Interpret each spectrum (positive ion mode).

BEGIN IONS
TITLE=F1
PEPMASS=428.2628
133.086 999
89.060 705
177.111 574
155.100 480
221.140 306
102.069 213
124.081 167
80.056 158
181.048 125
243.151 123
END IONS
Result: Best ion formula, uncertain: C22H38NO7+. This scan alone may not settle the call. It comes off at 191 s.
Peak assignments: m/z 221.140 C13H19NO2+•; m/z 133.086 C6H13O3+; m/z 89.060 C4H9O2+

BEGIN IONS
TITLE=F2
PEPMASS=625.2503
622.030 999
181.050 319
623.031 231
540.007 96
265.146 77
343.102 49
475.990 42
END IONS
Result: Best ion formula, uncertain: C30H41O14+. Some main peaks are unassigned, so the spectrum may be mixed. It comes off at 191 s.

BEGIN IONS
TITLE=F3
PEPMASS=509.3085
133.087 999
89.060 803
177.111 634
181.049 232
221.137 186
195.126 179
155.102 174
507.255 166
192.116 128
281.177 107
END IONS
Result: Best ion formula, uncertain: C26H46NaO8+. It comes off at 192 s.
Peak assignments: m/z 221.137 C10H21O5+; m/z 181.049 C9H9O4+; m/z 177.111 C8H17O4+; m/z 133.087 C6H13O3+; m/z 89.060 C4H9O2+

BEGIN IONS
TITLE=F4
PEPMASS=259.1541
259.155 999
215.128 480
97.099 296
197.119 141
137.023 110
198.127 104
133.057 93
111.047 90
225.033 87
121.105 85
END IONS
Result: Best ion formula, uncertain: C13H23O5+. This scan alone may not settle the call. It comes off at 193 s.

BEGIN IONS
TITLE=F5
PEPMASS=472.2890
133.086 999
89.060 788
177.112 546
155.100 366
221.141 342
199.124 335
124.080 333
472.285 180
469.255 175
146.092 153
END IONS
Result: Best ion formula, uncertain: C24H42NO8+. This scan alone may not settle the call. It comes off at 196 s.
Peak assignments: m/z 472.285 precursor; m/z 221.141 C13H19NO2+•; m/z 177.112 C8H17O4+; m/z 133.086 C6H13O3+; m/z 89.060 C4H9O2+

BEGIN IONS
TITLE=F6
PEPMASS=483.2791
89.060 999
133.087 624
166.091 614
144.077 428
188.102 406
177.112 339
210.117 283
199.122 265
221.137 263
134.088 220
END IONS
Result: Fragments with one fitting formula: 144.077 C5H10N3O2+, 89.060 C4H9O2+. Commonly read as 89.060 (polyethylene glycol unit), though other structures fit. It comes off at 196 s.

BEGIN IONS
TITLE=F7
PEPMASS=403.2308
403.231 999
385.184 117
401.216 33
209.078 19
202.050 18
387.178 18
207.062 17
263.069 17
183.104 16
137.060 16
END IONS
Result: Best ion formula, uncertain: C24H35O3S+. This scan alone may not settle the call. It comes off at 196 s.

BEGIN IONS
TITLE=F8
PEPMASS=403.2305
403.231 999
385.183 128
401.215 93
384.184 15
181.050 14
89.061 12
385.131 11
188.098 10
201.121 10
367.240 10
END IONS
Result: Best ion formula, uncertain: C24H35O3S+. This scan alone may not settle the call. It comes off at 196 s.

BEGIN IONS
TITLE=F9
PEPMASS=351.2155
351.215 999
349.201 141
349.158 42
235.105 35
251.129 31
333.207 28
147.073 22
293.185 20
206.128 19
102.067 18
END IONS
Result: Ion formula C20H31O5+; adduct and structure open. This scan alone may not settle the call. It comes off at 197 s.

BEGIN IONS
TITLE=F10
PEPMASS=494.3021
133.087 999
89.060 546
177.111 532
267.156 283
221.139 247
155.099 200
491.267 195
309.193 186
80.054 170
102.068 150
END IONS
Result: Fragments with one fitting formula: 133.087 C6H13O3+, 89.060 C4H9O2+. Commonly read as 133.087 (polyethylene glycol unit), 89.060 (polyethylene glycol unit), though other structures fit. It comes off at 198 s.

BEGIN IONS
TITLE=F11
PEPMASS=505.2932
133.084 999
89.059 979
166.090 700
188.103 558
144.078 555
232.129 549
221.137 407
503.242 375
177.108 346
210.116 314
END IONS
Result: Fragments with one fitting formula: 89.059 C4H9O2+. Commonly read as 89.059 (polyethylene glycol unit), though other structures fit. It comes off at 198 s.

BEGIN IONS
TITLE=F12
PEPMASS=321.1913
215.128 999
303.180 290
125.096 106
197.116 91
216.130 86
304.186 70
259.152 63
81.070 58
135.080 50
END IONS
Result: Best ion formula, uncertain: C15H29O7+. This ion alone may not settle the call. It comes off at 200 s.
Peak assignments: m/z 303.180 C15H27O6+ (loss of H2O); m/z 215.128 C11H19O4+; m/z 135.080 C9H11O+; m/z 125.096 C8H13O+; m/z 81.070 C6H9+

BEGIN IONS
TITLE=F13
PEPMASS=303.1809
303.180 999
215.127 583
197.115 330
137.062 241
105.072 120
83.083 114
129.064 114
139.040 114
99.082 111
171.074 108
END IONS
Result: Best ion formula, uncertain: C15H27O6+. This scan alone may not settle the call. It comes off at 200 s.

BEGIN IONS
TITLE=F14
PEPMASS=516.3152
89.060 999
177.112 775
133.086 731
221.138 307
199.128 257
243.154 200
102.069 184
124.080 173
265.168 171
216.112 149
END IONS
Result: Best ion formula, uncertain: C26H46NO9+. This scan alone may not settle the call. It comes off at 201 s.
Peak assignments: m/z 265.168 C15H23NO3+•; m/z 221.138 C10H21O5+; m/z 177.112 C8H17O4+; m/z 133.086 C6H13O3+; m/z 89.060 C4H9O2+

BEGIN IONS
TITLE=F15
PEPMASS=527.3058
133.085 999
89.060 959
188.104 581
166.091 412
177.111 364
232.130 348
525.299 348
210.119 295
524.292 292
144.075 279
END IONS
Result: Best ion formula, uncertain: C24H47O12+. This scan alone may not settle the call. It comes off at 201 s.
